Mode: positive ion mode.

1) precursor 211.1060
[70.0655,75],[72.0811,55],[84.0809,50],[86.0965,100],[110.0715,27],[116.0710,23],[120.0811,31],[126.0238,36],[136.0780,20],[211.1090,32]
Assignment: Ion C8H16N2NaO3+, likely [M+Na]+ of C8H16N2O3; structure open. Class: Carboxylic acids and derivatives. Another ion of the same compound would help confirm this. (p = 0.87). Observed at 0.8 min.
Fragment ions: m/z 120.0811 C8H10N+ loss of H6NNaO3; m/z 116.0710 C5H10NO2+ loss of C3H6NNaO; m/z 86.0965 C5H12N+; m/z 84.0809 C5H10N+; m/z 72.0811 C4H10N+; m/z 70.0655 C4H8N+

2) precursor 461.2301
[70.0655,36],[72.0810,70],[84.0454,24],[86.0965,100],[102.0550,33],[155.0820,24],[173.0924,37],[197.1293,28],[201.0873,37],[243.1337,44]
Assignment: Low-mass fragments fit 102.0550 C4H8NO2+, 86.0965 C5H12N+, 84.0454 C4H6NO+, 72.0810 C4H10N+, 70.0655 C4H8N+. Observed at 1.5 min.

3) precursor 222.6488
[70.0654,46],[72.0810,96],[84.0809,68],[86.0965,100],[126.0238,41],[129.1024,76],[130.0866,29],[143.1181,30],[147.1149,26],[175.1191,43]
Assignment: No confident match or formula. Observed at 1.8 min.

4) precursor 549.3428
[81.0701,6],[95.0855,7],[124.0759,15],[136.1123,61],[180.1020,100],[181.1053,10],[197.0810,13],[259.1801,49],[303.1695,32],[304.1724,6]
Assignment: Low-mass fragments fit 136.1123 C9H14N+, 95.0855 C7H11+, 81.0701 C6H9+. Observed at 5.0 min.

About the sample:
Organism or sample type: Mus musculus
Mass spectrometer: Q-Exactive
Preparation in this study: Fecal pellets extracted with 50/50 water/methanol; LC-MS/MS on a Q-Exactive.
Sample: latitude and longitude as deposited: 32.84 N, 117.26 W; treatment: intermittent hypoxia (IHH); dose: 8 weeks; time: collection 17; setting: In chamber; genotype: LDLR knockout; cage: 2; material: feces; extract: 50/50 water/methanol; medium: high-fat diet
Dataset: Mouse Fecal Metabolites
